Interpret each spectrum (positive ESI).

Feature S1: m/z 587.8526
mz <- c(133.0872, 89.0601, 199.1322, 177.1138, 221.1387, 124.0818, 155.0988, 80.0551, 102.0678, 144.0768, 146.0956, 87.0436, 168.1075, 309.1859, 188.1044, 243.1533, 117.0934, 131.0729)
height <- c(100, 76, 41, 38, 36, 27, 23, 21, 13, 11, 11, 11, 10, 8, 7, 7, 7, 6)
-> By mass alone: 146.0956 C10H12N+, 89.0601 C4H9O2+, 87.0436 C4H7O2+. Possible markers: 89.0601 (polyethylene glycol unit). Observed at 4.1 min.

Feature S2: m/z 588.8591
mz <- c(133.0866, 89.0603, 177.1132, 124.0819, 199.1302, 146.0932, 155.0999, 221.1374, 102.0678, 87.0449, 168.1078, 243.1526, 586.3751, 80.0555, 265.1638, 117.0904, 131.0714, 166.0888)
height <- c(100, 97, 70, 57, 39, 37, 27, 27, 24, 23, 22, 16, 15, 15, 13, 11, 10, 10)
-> By mass alone: 89.0603 C4H9O2+. Possible markers: 89.0603 (polyethylene glycol unit). Observed at 4.1 min.

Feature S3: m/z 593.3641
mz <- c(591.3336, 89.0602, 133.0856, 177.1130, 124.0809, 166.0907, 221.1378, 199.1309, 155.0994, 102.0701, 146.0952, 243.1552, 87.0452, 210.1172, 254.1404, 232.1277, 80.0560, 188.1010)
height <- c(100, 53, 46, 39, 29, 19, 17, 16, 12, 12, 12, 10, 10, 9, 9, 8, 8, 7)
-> Ion formula probably C33H53O9+. A better scan would help confirm this. Observed at 4.1 min.

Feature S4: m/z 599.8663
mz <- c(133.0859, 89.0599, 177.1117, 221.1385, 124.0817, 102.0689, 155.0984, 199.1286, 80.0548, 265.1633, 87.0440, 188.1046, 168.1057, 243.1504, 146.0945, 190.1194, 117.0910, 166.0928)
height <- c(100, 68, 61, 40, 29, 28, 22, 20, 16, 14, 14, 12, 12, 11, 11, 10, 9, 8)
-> By mass alone: 117.0910 C6H13O2+, 89.0599 C4H9O2+, 87.0440 C4H7O2+. Possible markers: 89.0599 (polyethylene glycol unit). Observed at 4.1 min.

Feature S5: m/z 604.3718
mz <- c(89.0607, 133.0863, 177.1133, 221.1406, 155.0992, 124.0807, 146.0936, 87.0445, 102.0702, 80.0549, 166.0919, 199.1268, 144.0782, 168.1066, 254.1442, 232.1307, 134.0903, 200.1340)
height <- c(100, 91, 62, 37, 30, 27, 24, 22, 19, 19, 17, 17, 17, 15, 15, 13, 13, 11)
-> By mass alone: 87.0445 C4H7O2+. Observed at 4.1 min.

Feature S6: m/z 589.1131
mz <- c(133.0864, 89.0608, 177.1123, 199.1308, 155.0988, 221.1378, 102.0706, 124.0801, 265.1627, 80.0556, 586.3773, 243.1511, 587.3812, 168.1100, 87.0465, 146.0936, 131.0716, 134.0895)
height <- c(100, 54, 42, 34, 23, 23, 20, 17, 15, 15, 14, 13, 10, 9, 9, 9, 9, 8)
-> No confident match or formula. Observed at 4.1 min.

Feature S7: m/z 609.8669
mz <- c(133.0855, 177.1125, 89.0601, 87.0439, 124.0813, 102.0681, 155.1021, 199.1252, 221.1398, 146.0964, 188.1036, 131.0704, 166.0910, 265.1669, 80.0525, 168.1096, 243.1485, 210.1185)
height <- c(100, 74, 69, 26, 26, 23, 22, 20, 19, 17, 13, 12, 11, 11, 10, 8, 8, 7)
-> By mass alone: 146.0964 C10H12N+, 131.0704 C6H11O3+, 89.0601 C4H9O2+, 87.0439 C4H7O2+. Possible markers: 89.0601 (polyethylene glycol unit). Observed at 4.1 min.

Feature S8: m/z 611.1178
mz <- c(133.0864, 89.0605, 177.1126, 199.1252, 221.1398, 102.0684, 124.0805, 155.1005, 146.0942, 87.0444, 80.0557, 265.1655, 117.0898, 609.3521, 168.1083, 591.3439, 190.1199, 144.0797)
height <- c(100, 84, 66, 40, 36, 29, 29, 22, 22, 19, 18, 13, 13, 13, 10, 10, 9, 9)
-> By mass alone: 144.0797 C10H10N+, 87.0444 C4H7O2+. Observed at 4.1 min.

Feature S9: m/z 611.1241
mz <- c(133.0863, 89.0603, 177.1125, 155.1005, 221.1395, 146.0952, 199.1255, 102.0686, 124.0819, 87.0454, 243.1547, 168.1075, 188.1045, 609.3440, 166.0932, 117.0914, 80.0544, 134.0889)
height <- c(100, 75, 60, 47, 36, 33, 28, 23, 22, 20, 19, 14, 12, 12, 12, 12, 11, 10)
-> By mass alone: 117.0914 C6H13O2+, 89.0603 C4H9O2+. Possible markers: 89.0603 (polyethylene glycol unit). Observed at 4.2 min.

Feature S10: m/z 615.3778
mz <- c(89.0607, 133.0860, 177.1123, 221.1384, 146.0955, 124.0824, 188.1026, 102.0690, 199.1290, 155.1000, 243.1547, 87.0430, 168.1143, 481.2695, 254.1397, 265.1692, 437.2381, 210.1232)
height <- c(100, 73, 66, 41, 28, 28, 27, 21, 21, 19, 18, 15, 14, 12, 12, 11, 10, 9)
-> Ion formula probably C32H55O11+. A better scan would help confirm this. Observed at 4.2 min.

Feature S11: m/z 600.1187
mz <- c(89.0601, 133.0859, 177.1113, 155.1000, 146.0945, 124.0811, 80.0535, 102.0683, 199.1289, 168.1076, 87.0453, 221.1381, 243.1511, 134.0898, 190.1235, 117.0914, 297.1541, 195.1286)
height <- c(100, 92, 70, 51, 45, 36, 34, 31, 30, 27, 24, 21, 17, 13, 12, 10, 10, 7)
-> By mass alone: 117.0914 C6H13O2+, 89.0601 C4H9O2+. Possible markers: 89.0601 (polyethylene glycol unit). Observed at 4.2 min.

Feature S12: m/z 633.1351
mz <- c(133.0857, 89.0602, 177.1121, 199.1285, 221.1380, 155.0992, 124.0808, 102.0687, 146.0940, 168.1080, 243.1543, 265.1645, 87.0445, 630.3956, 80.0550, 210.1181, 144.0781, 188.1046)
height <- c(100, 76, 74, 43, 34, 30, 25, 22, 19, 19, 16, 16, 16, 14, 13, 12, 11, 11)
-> By mass alone: 89.0602 C4H9O2+, 87.0445 C4H7O2+. Possible markers: 89.0602 (polyethylene glycol unit). Observed at 4.2 min.

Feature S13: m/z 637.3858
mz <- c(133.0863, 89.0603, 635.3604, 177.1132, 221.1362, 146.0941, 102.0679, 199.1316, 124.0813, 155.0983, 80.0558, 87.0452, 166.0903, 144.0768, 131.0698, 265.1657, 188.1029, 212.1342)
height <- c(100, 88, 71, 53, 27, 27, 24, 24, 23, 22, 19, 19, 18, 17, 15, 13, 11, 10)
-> By mass alone: 89.0603 C4H9O2+. Possible markers: 89.0603 (polyethylene glycol unit). Observed at 4.2 min.

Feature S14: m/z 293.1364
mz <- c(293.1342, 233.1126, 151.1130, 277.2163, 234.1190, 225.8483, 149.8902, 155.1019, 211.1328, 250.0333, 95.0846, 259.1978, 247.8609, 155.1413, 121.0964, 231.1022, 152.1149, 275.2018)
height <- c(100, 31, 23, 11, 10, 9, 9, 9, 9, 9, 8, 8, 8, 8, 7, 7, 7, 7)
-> Ion formula probably C14H22NaO5+. A better scan would help confirm this. Observed at 4.2 min.

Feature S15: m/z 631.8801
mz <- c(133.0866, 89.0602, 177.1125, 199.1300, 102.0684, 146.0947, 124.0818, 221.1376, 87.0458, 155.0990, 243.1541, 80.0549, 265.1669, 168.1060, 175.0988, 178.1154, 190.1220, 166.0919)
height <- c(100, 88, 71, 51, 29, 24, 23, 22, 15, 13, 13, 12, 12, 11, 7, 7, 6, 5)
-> By mass alone: 89.0602 C4H9O2+. Possible markers: 89.0602 (polyethylene glycol unit). Observed at 4.2 min.

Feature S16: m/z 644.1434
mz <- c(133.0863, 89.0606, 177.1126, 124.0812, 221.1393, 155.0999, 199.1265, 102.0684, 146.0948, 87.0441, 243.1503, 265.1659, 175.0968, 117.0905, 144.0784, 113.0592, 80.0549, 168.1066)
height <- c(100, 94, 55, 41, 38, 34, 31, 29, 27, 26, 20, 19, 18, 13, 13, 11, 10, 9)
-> By mass alone: 87.0441 C4H7O2+. Observed at 4.2 min.

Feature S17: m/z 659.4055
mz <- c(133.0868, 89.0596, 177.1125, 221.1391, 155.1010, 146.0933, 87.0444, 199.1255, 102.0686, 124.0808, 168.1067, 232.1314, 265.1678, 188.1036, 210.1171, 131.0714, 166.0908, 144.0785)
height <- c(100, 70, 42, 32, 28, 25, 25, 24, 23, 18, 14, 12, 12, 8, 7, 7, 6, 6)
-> By mass alone: 89.0596 C4H9O2+, 87.0444 C4H7O2+. Possible markers: 89.0596 (polyethylene glycol unit). Observed at 4.2 min.

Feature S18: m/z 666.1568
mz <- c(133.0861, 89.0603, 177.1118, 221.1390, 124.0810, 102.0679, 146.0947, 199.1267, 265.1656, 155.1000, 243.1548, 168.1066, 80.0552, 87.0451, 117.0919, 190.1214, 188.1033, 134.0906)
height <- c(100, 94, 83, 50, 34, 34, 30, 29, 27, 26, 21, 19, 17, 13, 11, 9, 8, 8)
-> By mass alone: 89.0603 C4H9O2+. Possible markers: 89.0603 (polyethylene glycol unit). Observed at 4.2 min.

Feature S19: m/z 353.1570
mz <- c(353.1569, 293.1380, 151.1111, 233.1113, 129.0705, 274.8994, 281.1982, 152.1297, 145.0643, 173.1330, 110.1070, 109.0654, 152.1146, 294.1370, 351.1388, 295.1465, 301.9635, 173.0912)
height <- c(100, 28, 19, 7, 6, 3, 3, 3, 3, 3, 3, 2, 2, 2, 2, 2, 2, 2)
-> Ion formula probably C16H26NaO7+. Observed at 4.2 min.
Peak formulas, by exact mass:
- m/z 353.1569 C16H26NaO7+ (precursor)
- m/z 293.1380 C16H21O5+ (H5NaO2 lost)
- m/z 173.1330 C13H17+ (C3H9NaO7 lost)
- m/z 151.1111 C10H15O+
- m/z 145.0643 C10H9O+
- m/z 129.0705 C10H9+
- m/z 109.0654 C7H9O+

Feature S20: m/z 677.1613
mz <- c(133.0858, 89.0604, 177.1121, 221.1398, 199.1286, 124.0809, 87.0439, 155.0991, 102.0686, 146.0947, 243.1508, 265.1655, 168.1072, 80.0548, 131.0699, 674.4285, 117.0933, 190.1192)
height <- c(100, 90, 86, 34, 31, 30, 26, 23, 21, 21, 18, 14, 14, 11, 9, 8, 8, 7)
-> By mass alone: 89.0604 C4H9O2+, 87.0439 C4H7O2+. Possible markers: 89.0604 (polyethylene glycol unit). Observed at 4.2 min.

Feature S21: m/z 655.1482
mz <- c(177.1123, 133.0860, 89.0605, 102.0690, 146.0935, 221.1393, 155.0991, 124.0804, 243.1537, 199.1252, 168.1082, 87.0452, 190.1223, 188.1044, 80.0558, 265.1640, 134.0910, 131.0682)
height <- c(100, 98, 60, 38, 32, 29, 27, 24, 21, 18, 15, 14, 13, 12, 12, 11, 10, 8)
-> By mass alone: 89.0605 C4H9O2+. Possible markers: 89.0605 (polyethylene glycol unit). Observed at 4.2 min.

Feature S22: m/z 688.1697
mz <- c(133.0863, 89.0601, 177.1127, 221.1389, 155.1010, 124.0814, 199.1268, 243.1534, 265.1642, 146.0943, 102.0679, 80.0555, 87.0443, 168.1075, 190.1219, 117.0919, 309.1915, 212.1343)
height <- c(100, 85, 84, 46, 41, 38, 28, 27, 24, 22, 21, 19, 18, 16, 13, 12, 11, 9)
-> By mass alone: 89.0601 C4H9O2+, 87.0443 C4H7O2+. Possible markers: 89.0601 (polyethylene glycol unit). Observed at 4.2 min.

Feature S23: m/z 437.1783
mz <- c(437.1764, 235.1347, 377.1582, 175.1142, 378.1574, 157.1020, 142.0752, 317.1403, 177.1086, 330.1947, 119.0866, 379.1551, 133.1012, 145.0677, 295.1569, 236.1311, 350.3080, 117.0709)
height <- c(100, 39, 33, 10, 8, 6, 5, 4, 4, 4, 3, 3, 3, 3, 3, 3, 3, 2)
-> Ion formula probably C20H30NaO9+. A better scan would help confirm this. Observed at 4.2 min.

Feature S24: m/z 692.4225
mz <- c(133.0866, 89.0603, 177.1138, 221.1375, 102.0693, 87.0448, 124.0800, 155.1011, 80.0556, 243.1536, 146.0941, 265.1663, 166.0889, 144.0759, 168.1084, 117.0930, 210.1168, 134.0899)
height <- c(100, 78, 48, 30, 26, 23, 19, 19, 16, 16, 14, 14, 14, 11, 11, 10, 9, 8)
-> By mass alone: 144.0759 C5H10N3O2+, 89.0603 C4H9O2+, 87.0448 C4H7O2+. Possible markers: 89.0603 (polyethylene glycol unit). Observed at 4.2 min.

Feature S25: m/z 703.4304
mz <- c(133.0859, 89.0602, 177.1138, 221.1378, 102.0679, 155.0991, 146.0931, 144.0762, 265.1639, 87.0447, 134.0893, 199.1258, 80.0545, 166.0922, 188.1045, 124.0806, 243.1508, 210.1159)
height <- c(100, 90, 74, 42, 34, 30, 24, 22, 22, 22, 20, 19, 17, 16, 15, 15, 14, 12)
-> By mass alone: 144.0762 C5H10N3O2+, 89.0602 C4H9O2+, 87.0447 C4H7O2+. Possible markers: 89.0602 (polyethylene glycol unit). Observed at 4.2 min.

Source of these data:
Sample origin: Homo sapiens
Instrument: maXis impact HD
This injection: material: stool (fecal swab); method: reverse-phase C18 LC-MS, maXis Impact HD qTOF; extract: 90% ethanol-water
Data set: American Gut Phase 1 - Metabolomics
